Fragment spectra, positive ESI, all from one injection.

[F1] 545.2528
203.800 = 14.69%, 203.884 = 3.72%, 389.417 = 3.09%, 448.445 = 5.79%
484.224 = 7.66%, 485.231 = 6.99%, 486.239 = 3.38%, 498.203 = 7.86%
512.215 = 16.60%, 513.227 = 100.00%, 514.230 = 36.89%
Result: Best ion formula, uncertain: C34H33N4O3+. Retention time: 1638 s.

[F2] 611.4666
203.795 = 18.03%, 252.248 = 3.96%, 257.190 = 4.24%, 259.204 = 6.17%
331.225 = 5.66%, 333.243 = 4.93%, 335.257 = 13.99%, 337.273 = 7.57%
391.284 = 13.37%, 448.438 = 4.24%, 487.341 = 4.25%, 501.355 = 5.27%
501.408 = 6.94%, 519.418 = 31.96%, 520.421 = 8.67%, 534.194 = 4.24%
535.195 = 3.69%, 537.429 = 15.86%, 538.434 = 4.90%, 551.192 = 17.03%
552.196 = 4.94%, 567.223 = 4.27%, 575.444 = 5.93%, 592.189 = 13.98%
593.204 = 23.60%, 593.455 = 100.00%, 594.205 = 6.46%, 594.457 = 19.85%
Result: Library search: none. Ranked ion formulas (unconfirmed): C39H63O5+ (score 0.95, explains 47%). If right, neutral C39H62O5, [M+H]+. If C39H63O5+: assigned ions: 593.455 C39H61O4+, 537.429 C36H57O3+, 519.418 C36H55O2+, 501.408 C36H53O+, 487.341 C30H47O5+, 391.284 C24H39O4+, 337.273 C21H37O3+, 335.257 C21H35O3+, 333.243 C21H33O3+, 257.190 C18H25O+. Mass differences fit H2O to 593.455. Retention time: 1640 s.

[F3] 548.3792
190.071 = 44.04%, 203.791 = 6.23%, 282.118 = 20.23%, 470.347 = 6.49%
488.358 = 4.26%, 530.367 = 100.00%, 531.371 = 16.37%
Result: C28H54NO9+; most likely C28H53NO9 as [M+H]+. No structure assigned. Retention time: 1661 s.

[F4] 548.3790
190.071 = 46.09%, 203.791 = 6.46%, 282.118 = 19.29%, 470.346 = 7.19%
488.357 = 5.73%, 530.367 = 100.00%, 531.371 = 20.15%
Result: C28H54NO9+; most likely C28H53NO9 as [M+H]+. No structure assigned. Retention time: 1666 s.

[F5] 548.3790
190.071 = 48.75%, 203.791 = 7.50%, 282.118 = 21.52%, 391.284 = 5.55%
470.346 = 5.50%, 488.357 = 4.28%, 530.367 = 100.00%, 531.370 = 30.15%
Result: C28H54NO9+; most likely C28H53NO9 as [M+H]+. No structure assigned. Retention time: 1668 s.

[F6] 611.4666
165.088 = 3.43%, 173.167 = 4.33%, 174.828 = 3.69%, 203.792 = 26.34%
215.178 = 3.83%, 252.258 = 5.98%, 255.763 = 4.53%, 259.207 = 4.66%
289.929 = 3.76%, 315.061 = 4.57%, 333.242 = 6.63% <C21H33O3+>, 335.258 = 9.36% <C21H35O3+>
337.273 = 8.80% <C21H37O3+>, 380.230 = 4.12%, 381.313 = 4.12%, 391.284 = 26.93% <C24H39O4+>
444.981 = 3.59%, 501.364 = 4.65%, 501.409 = 7.51% <C36H53O+>, 519.420 = 26.39% <C36H55O2+ (C3H8O3 lost)>
520.422 = 8.01%, 537.429 = 11.67% <C36H57O3+ (C3H6O2 lost)>, 555.403 = 4.29% <C35H55O5+ (C4H8 lost)>, 566.106 = 4.26%
593.456 = 100.00% <C39H61O4+ (H2O lost)>, 594.459 = 21.89%
Result: Best ion formula, uncertain: C39H63O5+. (p = 0.65). Retention time: 1676 s.

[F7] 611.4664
160.085 = 6.23%, 200.905 = 7.32%, 203.791 = 34.20%, 226.116 = 5.16%
234.879 = 5.34%, 236.261 = 6.43%, 241.196 = 7.85% <C18H25+>, 259.771 = 5.58%
293.328 = 4.81%, 293.694 = 7.46%, 298.895 = 4.91%, 311.099 = 6.83%
335.258 = 15.61% <C21H35O3+>, 337.274 = 5.79% <C21H37O3+>, 389.398 = 8.40%, 391.283 = 25.07% <C24H39O4+>
448.475 = 11.36%, 458.676 = 5.79%, 464.432 = 4.85%, 519.419 = 27.39% <C36H55O2+ (C3H8O3 lost)>
520.423 = 9.27%, 533.844 = 5.27%, 537.428 = 7.51%, 585.920 = 5.23%
593.455 = 100.00% <C39H61O4+ (H2O lost)>, 594.458 = 19.96%, 601.860 = 5.91%, 603.725 = 5.37%
Result: Best ion formula, uncertain: C39H63O5+. A better scan would help confirm this. (p = 0.71). Retention time: 1694 s.

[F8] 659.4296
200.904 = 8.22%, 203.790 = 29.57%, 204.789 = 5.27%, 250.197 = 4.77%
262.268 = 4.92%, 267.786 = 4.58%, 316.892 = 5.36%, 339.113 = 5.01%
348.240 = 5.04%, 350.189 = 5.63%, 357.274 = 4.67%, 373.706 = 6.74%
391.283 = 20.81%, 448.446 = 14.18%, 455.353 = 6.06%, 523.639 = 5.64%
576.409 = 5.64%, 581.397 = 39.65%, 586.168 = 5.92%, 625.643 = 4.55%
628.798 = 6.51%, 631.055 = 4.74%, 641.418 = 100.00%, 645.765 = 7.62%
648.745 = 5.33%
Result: Best ion formula, uncertain: C42H59O6+. A better scan would help confirm this. Retention time: 1753 s.

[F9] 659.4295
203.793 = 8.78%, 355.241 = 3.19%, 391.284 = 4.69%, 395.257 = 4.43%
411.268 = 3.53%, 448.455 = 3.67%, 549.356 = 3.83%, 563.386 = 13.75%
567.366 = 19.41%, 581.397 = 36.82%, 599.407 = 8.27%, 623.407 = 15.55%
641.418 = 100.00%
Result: Best ion formula, uncertain: C42H59O6+. Retention time: 1763 s.

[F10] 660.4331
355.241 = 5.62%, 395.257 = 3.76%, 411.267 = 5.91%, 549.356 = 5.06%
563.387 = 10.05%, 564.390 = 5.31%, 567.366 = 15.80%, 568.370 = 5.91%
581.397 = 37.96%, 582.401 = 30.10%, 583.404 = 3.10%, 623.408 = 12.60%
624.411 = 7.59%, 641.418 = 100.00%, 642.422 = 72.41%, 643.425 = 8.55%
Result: Best ion formula, uncertain: C42H59O6+. The selected precursor is its M+1 isotope peak. Retention time: 1765 s.

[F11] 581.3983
207.117 = 12.57% <C16H15+>, 209.132 = 16.16% <C16H17+>, 235.148 = 12.42% <C18H19+>, 251.179 = 13.28% <C19H23+>
263.179 = 23.11% <C20H23+>, 265.195 = 12.01% <C20H25+>, 275.179 = 13.56% <C21H23+>, 277.195 = 18.27% <C21H25+>
289.195 = 12.27% <C22H25+>, 299.179 = 11.36% <C23H23+>, 329.224 = 15.43%, 355.241 = 69.34% <C27H31+>
356.245 = 16.08%, 383.272 = 31.40% <C29H35+>, 384.277 = 11.99%, 393.257 = 13.39% <C30H33+>
395.257 = 11.16%, 411.267 = 86.67% <C30H35O+>, 412.271 = 25.44%, 425.283 = 27.59% <C31H37O+>
489.335 = 18.54%, 507.325 = 14.36% <C36H43O2+ (C4H10O lost)>, 525.335 = 53.61% <C36H45O3+ (C4H8 lost)>, 526.338 = 18.86%
539.351 = 21.12% <C37H47O3+ (C3H6 lost)>, 540.356 = 14.16%, 563.387 = 100.00%, 564.390 = 37.99%
Result: C40H53O3+; most likely C40H52O3 as [M+H]+. No structure assigned. Class: Prenol lipids. (p = 0.75). Retention time: 1772 s.

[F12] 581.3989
203.795 = 8.07%, 209.132 = 9.97% <C16H17+>, 221.132 = 9.22% <C17H17+>, 251.179 = 15.39% <C19H23+>
261.163 = 9.28% <C20H21+>, 263.179 = 18.77% <C20H23+>, 265.195 = 8.61% <C20H25+>, 275.179 = 12.05% <C21H23+>
277.195 = 15.50% <C21H25+>, 289.195 = 10.15% <C22H25+>, 299.179 = 8.76% <C23H23+>, 317.225 = 8.52%
329.223 = 12.24%, 331.240 = 7.84%, 343.240 = 7.69%, 355.241 = 59.38% <C27H31+>
383.272 = 24.91%, 393.256 = 12.06%, 395.257 = 11.35% <C26H35O3+>, 411.267 = 75.83% <C30H35O+>
425.282 = 24.37%, 427.298 = 7.77%, 489.335 = 20.15% <C33H45O3+ (C7H8 lost)>, 507.324 = 13.48% <C36H43O2+ (C4H10O lost)>
525.335 = 47.90%, 539.351 = 16.91% <C37H47O3+ (C3H6 lost)>, 545.376 = 11.31% <C40H49O+ (2 H2O lost)>, 563.386 = 100.00%
Result: C40H53O3+; most likely C40H52O3 as [M+H]+. No structure assigned. Class: Prenol lipids. (p = 0.76). Retention time: 1777 s.

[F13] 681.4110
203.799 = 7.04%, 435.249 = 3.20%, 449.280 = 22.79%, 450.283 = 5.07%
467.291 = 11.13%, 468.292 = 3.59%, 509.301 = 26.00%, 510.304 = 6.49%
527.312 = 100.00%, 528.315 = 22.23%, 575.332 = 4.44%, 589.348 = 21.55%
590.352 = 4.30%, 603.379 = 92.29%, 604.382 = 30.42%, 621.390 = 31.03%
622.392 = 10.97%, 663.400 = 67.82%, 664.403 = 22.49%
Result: [M+Na]+ of C42H58O6; best candidate, uncertain: Fucoxanthin, CC(=O)OC1CC(C)(C)C(=C=CC(C)=CC=CC(C)=CC=CC=C(C)C=CC=C(C)C(=O)CC23OC2(C)CC(O)CC3(C)C)C(C)(O)C1. Retention time: 1786 s.

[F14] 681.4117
203.797 = 8.17%, 391.283 = 3.72%, 435.248 = 3.27%, 449.281 = 26.54% <C31H38NaO+>
450.284 = 6.99%, 467.291 = 9.70% <C31H40NaO2+>, 509.302 = 30.42% <C33H42NaO3+>, 510.305 = 7.35%
527.312 = 91.55% <C33H44NaO4+>, 528.315 = 23.07%, 589.348 = 20.51% <C35H50NaO6+ (C7H8 lost)>, 590.351 = 6.82%
603.379 = 100.00% <C40H52NaO3+ (C2H6O3 lost)>, 604.383 = 33.81%, 621.390 = 31.18% <C40H54NaO4+ (C2H4O2 lost)>, 622.392 = 10.17%
645.774 = 3.45%, 663.400 = 76.86%, 664.404 = 30.08%
Result: [M+Na]+ of C42H58O6; best candidate, uncertain: Fucoxanthin, CC(=O)OC1CC(C)(C)C(=C=CC(C)=CC=CC(C)=CC=CC=C(C)C=CC=C(C)C(=O)CC23OC2(C)CC(O)CC3(C)C)C(C)(O)C1. Class: Prenol lipids. (p = 0.65). Retention time: 1793 s.
Possible structures for C42H58O6 [M+Na]+ (probability): Fucoxanthin, CC(=O)OC1CC(C)(C)C(=C=CC(C)=CC=CC(C)=CC=CC=C(C)C=CC=C(C)C(=O)CC23OC2(C)CC(O)CC3(C)C)C(C)(O)C1, p=0.65; CC(=O)OC1CC(C)(C)C2(C=CC(C)=CC=CC(C)=CC=CC=C(C)C=CC=C(C)C(=O)CC34OC3(C)CC(O)CC4(C)C)OC2(C)C1, p=0.03; something else, p=0.32

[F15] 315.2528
139.112 = 3.23%, 185.117 = 18.84% <C10H17O3+>, 203.127 = 40.11% <C10H19O4+>, 241.179 = 3.05%
259.190 = 100.00% <C14H27O4+ (piece *OC(=O)CCCCCCCCC(=O)OCCCC)>
Result: [M+H]+ of C18H34O4, probably Dibutyl sebacate, CCCCOC(=O)CCCCCCCCC(=O)OCCCC. Class: Fatty Acyls. (p = 0.87). Retention time: 1813 s.
Possible structures for C18H34O4 [M+H]+ (probability): Dibutyl sebacate, CCCCOC(=O)CCCCCCCCC(=O)OCCCC, p=0.87; something else, p=0.13

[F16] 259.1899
166.105 = 1.21%, 185.117 = 18.88% <C10H17O3+ (C4H10O lost)>, 200.906 = 1.29%, 203.127 = 38.96% <C10H19O4+ (C4H8 lost)>
203.801 = 6.90%, 241.179 = 2.09% <C14H25O3+ (H2O lost)>, 252.266 = 1.25%, 259.190 = 100.00% <C14H27O4+ (precursor)>
Result: C14H27O4+; most likely C14H26O4 as [M+H]+. No structure assigned. A better scan would help confirm this. (p = 0.77). Retention time: 1817 s.
Possible structures for C14H26O4 [M+H]+ (probability): dibutyladipate, CCCCOC(=O)CCCCC(=O)OCCCC, p=0.07; Diisobutyl adipate, CC(C)COC(=O)CCCCC(=O)OCC(C)C, p=0.03; 10-butoxy-10-oxodecanoic acid, CCCCOC(=O)CCCCCCCCC(=O)O (in silico), p=0.03; something else, p=0.87

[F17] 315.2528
185.117 = 17.09% <C10H17O3+>, 203.127 = 37.89% <C10H19O4+>, 259.190 = 100.00% <C14H27O4+ (piece *OC(=O)CCCCCCCCC(=O)OCCCC)>
Result: [M+H]+ of C18H34O4, probably Dibutyl sebacate, CCCCOC(=O)CCCCCCCCC(=O)OCCCC. Class: Fatty Acyls. (p = 0.87). Retention time: 1824 s.
Possible structures for C18H34O4 [M+H]+ (probability): Dibutyl sebacate, CCCCOC(=O)CCCCCCCCC(=O)OCCCC, p=0.87; something else, p=0.13

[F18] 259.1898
64.045 = 1.99%, 80.068 = 1.78%, 136.072 = 1.92%, 158.964 = 1.94%
180.135 = 1.92%, 185.117 = 15.48% <C10H17O3+ (C4H10O lost)>, 199.807 = 2.08%, 200.910 = 2.13%
203.127 = 36.50% <C10H19O4+ (C4H8 lost)>, 203.797 = 11.73%, 241.179 = 3.37%, 251.053 = 2.32%
252.263 = 3.31%, 259.190 = 100.00% <C14H27O4+ (precursor)>
Result: C14H27O4+; most likely C14H26O4 as [M+H]+. No structure assigned. A better scan would help confirm this. (p = 0.79). Retention time: 1825 s.
Possible structures for C14H26O4 [M+H]+ (probability): dibutyladipate, CCCCOC(=O)CCCCC(=O)OCCCC, p=0.08; Diisobutyl adipate, CC(C)COC(=O)CCCCC(=O)OCC(C)C, p=0.04; 10-butoxy-10-oxodecanoic acid, CCCCOC(=O)CCCCCCCCC(=O)O (in silico), p=0.03; something else, p=0.85

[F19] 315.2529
185.117 = 14.89% <C10H17O3+>, 203.127 = 36.08% <C10H19O4+>, 203.798 = 4.51%, 259.190 = 100.00% <C14H27O4+ (piece *OC(=O)CCCCCCCCC(=O)OCCCC)>
Result: [M+H]+ of C18H34O4, probably Dibutyl sebacate, CCCCOC(=O)CCCCCCCCC(=O)OCCCC. Class: Fatty Acyls. (p = 0.87). Retention time: 1829 s.
Possible structures for C18H34O4 [M+H]+ (probability): Dibutyl sebacate, CCCCOC(=O)CCCCCCCCC(=O)OCCCC, p=0.87; something else, p=0.13

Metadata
Source: Chrysotila carterae
MS platform: LTQ Orbitrap
Run details: material: microalgal culture extract; extract: ethyl acetate; strain: CCAP 961-5
Data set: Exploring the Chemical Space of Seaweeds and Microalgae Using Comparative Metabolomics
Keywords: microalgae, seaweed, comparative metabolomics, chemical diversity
